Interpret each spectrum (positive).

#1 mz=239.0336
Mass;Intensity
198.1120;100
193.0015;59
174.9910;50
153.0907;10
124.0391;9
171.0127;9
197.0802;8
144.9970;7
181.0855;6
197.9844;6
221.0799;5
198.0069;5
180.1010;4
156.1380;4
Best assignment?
Likely metal adduct ion. Confidence 0.54. Observed at 21 s.

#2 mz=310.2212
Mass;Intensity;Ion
174.1485;100;C9H20NO2+
310.2214;68;precursor
156.1379;23;C9H18NO+
139.0724;16;
151.0723;10;
98.0962;10;C6H12N+
136.0615;7;
293.2105;6;
175.1518;5;
127.0725;5;
179.0125;5;
116.1067;5;C6H14NO+
265.1058;4;
183.0984;4;
Which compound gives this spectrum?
Tentative composition C14H32NO6+. A better scan would help confirm this. Confidence 0.87. Observed at 23 s.

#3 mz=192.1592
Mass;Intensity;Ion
192.1590;100;precursor
174.1485;65;C9H20NO2+ (H2O lost)
174.0546;27;
161.0593;22;
98.0962;16;C6H12N+ (C3H10O3 lost)
156.1380;15;C9H18NO+ (2 H2O lost)
58.0653;9;C3H8N+
116.1067;8;C6H14NO+ (C3H8O2 lost)
105.0696;6;C8H9+ (CH13NO3 lost)
151.0387;5;
133.0645;5;
59.0493;5;C3H7O+
175.1516;5;
95.0489;3;C6H7O+ (C3H15NO2 lost)
Identity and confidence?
Tentatively Triisopropanolamine, CC(O)CN(CC(C)O)CC(C)O or a related isomer (C9H21NO3, [M+H]+). Confidence 0.62. Observed at 31 s.
Possible structures for C9H21NO3 [M+H]+ (probability): Triisopropanolamine, CC(O)CN(CC(C)O)CC(C)O 49%; 1-[2-hydroxypropan-2-yl(1-hydroxypropyl)amino]propan-1-ol, CCC(O)N(C(O)CC)C(C)(C)O 5%; not listed 46%

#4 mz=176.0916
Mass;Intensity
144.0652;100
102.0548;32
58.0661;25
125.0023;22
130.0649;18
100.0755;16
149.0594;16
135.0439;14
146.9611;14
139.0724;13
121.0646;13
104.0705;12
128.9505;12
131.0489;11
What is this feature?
Likely formula C7H13NO4 ([M+H]+, ion C7H14NO4+). Observed at 34 s.

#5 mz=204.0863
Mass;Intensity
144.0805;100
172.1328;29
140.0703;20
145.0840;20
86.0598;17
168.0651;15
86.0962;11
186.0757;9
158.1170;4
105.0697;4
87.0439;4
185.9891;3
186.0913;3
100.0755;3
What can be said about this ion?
Likely formula C8H13NO5 ([M+H]+, ion C8H14NO5+). Much of the strong signal is not assigned to this ion. Observed at 29 s.

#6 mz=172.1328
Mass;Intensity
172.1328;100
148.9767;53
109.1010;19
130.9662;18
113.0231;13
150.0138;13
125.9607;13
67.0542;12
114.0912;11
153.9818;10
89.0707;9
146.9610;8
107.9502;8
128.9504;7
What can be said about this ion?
Composition C9H18NO2+; not identified further. Observed at 30 s.

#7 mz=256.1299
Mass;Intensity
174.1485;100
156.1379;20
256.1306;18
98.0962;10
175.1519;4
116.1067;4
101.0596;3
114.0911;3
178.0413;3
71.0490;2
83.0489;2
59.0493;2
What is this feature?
By mass alone: 174.1485 C9H20NO2+, 156.1379 C9H18NO+, 98.0962 C6H12N+. Formula: undetermined. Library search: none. Observed at 19 s.

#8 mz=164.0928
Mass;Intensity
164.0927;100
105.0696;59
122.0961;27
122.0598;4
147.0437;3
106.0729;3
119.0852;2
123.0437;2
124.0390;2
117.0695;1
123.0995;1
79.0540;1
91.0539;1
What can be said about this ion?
By mass alone: 122.0961 C8H12N+, 122.0598 C7H8NO+, 105.0696 C8H9+. Formula: undetermined. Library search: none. Observed at 25 s.

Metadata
Source: Alternaria
MS platform: Q Exactive
Time: 3 weeks
Material: fungal culture extract
Method: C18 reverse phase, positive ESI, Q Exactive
Extract: ethyl acetate
Project: Chemical and Genetic Fungal Diversity
Accession: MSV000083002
